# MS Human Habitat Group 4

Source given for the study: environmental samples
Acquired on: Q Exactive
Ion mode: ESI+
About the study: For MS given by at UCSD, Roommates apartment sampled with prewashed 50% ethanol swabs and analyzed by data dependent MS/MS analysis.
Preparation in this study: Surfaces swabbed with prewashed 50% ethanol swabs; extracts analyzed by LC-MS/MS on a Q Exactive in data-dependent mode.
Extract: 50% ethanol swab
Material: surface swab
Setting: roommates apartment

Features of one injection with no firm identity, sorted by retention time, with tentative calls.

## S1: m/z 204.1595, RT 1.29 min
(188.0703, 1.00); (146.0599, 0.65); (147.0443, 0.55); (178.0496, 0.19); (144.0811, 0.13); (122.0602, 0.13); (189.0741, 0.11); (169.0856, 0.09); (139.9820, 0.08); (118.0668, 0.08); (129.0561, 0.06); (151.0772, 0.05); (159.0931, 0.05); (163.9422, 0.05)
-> The ion is C10H22NO3+. This scan alone may not settle the call. Much of the strong signal is not assigned to this ion.

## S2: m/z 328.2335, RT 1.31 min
(89.0602, 1.00) = C4H9O2+; (283.1748, 0.89) = C12H27O7+; (133.0858, 0.79); (103.0392, 0.30) = C4H7O3+; (106.0502, 0.28); (177.1124, 0.25); (268.1885, 0.22); (197.1316, 0.22); (86.0978, 0.16); (152.0722, 0.12); (284.1832, 0.12); (87.0452, 0.08); (313.1891, 0.06); (110.0613, 0.06)
-> Tentative composition C14H34NO7+.

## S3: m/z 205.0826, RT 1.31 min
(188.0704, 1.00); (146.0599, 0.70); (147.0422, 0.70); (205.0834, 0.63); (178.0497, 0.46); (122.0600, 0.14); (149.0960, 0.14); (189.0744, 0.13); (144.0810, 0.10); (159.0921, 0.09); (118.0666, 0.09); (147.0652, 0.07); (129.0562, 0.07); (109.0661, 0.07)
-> Tentative composition C10H14NaO3+. Much of the strong signal is not assigned to this ion.

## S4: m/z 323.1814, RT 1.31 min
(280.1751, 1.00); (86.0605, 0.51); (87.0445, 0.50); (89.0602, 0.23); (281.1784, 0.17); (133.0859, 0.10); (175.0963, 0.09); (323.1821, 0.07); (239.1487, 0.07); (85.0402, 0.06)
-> Ranked ion formulas (unconfirmed): C13H27N2O7+ 0.27; C14H31N2O2S2+ 0.12. Losses from the precursor: HNCO to 280.1751. Small ions: 89.0602 C4H9O2+, 87.0445 C4H7O2+, 86.0605 C4H8NO+, 85.0402 C3H5N2O+.

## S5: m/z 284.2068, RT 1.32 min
(239.1486, 1.00) = C10H23O6+; (89.0602, 0.70) = C4H9O2+; (133.0859, 0.51); (87.0445, 0.28) = C4H7O2+; (240.1525, 0.14); (177.1120, 0.09); (219.1225, 0.07); (239.1259, 0.06); (151.0964, 0.06) = C6H15O4+; (131.0720, 0.05); (240.2319, 0.05); (90.0636, 0.05); (114.0665, 0.05); (134.0894, 0.04)
-> [M+NH4]+ of C12H26O6; best candidate, uncertain: 3,6,9,12,15-Pentaoxaheptadecan-1-ol, CCOCCOCCOCCOCCOCCO.
Ranked candidates for C12H26O6 [M+NH4]+: 3,6,9,12,15-Pentaoxaheptadecan-1-ol, CCOCCOCCOCCOCCOCCO, p=0.53; not listed, p=0.47

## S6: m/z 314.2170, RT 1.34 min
(87.0445, 1.00) = C4H7O2+; (149.0596, 0.47) = C9H9O2+; (219.1223, 0.35) = C10H19O5+; (212.1641, 0.23) = C12H22NO2+; (131.0703, 0.19) = C6H11O3+; (216.1262, 0.18); (103.0393, 0.18) = C4H7O3+; (237.1331, 0.17) = C10H21O6+; (89.0602, 0.13) = C4H9O2+; (175.0990, 0.11); (114.0677, 0.10); (255.1319, 0.08); (105.0338, 0.08) = C7H5O+; (133.0859, 0.07)
-> Tentative composition C13H32NO7+. This ion alone may not settle the call.

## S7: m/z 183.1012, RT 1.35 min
(123.0805, 1.00) = C8H11O+; (113.9638, 0.92); (165.0908, 0.51) = C10H13O2+; (131.9742, 0.46); (125.0597, 0.45) = C7H9O2+; (183.1004, 0.37) = C10H15O3+ precursor; (95.0859, 0.29) = C7H11+; (99.0444, 0.27) = C5H7O2+; (159.9689, 0.27); (137.0960, 0.26) = C9H13O+; (97.0652, 0.22) = C6H9O+; (93.0703, 0.21) = C7H9+; (141.9583, 0.19); (95.0495, 0.16) = C6H7O+
-> C10H15O3+; most likely C10H14O3 as [M+H]+. No structure assigned.

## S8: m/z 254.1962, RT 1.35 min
(89.0601, 1.00) = C4H9O2+; (209.1381, 0.81) = C9H21O5+; (133.0859, 0.59); (239.1485, 0.59); (151.0963, 0.53) = C6H15O4+; (87.0445, 0.43) = C4H7O2+; (103.0758, 0.32) = C5H11O2+; (194.0870, 0.28); (193.0838, 0.25); (213.9261, 0.24); (110.0717, 0.23); (99.0456, 0.17); (156.0788, 0.14); (223.0977, 0.14)
-> C11H28NO5+; most likely C11H24O5 as [M+NH4]+. No structure assigned.

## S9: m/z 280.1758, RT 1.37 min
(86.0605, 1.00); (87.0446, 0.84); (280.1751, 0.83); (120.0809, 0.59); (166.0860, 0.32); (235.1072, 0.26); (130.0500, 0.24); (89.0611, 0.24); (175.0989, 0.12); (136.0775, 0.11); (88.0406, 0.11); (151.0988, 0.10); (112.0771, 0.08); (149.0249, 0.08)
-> Ranked ion formulas (unconfirmed): C12H26NO6+ 0.54. If C12H26NO6+: main product ions: 166.0860 C9H12NO2+, 87.0446 C4H7O2+.

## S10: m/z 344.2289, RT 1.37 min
(87.0445, 1.00) = C4H7O2+; (175.0964, 0.55) = C8H15O4+; (89.0602, 0.33) = C4H9O2+ (*CCOCCO); (133.0858, 0.23); (263.1486, 0.21) = C12H23O6+; (85.0299, 0.12); (175.1214, 0.10); (327.2058, 0.09); (326.2214, 0.08); (131.0712, 0.08) = C6H11O3+; (302.1604, 0.08); (285.1443, 0.07); (86.0972, 0.06); (114.0675, 0.05)
-> Likely heptaethylene glycol, OCCOCCOCCOCCOCCOCCOCCO (C14H30O8, [M+NH4]+).
Ranked candidates for C14H30O8 [M+NH4]+: heptaethylene glycol, OCCOCCOCCOCCOCCOCCOCCO, p=0.81; not listed, p=0.19

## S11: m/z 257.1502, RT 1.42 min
(111.0807, 1.00) = C7H11O+; (130.0499, 0.83) = C5H8NO3+; (147.0783, 0.52); (129.0674, 0.41); (84.0449, 0.39) = C4H6NO+; (101.0713, 0.24) = C4H9N2O+; (128.1086, 0.21); (140.0681, 0.19); (83.0861, 0.16) = C6H11+; (83.0616, 0.13); (112.0839, 0.09); (89.0602, 0.08) = C4H9O2+; (95.0506, 0.06); (131.0550, 0.06)
-> C12H21N2O4+; most likely C12H20N2O4 as [M+H]+. No structure assigned.
Ranked candidates for C12H20N2O4 [M+H]+: N(2)-[(2E)-3-methylhex-2-enoyl]-glutamine, CCCC(C)=CC(=O)NC(CCC(N)=O)C(=O)O, p=0.07; 5-amino-2-(hept-2-enoylamino)-5-oxopentanoic acid, CCCCC=CC(=O)NC(CCC(N)=O)C(=O)O (in silico), p=0.05; not listed, p=0.88

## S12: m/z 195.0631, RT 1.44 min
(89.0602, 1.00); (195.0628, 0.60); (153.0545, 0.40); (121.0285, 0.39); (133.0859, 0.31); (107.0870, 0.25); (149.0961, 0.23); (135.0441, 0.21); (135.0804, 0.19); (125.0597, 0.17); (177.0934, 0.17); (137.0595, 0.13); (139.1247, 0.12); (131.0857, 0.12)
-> Small ions: 89.0602 C4H9O2+.

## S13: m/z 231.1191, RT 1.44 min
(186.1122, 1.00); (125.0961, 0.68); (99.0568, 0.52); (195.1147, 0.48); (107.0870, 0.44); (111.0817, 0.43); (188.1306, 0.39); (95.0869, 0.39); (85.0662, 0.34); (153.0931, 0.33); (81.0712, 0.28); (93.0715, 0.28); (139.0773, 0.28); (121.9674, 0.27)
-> No annotation.

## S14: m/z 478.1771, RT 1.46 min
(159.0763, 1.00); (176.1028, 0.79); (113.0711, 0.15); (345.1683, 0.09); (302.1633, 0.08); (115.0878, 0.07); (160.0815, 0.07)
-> Small ions: 159.0763 C6H11N2O3+, 113.0711 C5H9N2O+.

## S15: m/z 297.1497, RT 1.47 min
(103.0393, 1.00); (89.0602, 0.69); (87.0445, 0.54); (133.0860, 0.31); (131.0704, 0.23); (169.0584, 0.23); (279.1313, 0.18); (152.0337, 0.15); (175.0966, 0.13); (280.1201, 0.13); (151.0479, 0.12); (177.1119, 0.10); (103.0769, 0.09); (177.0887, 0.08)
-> Reads as magnesium adduct ion (MgC10H24N3O4Na+).
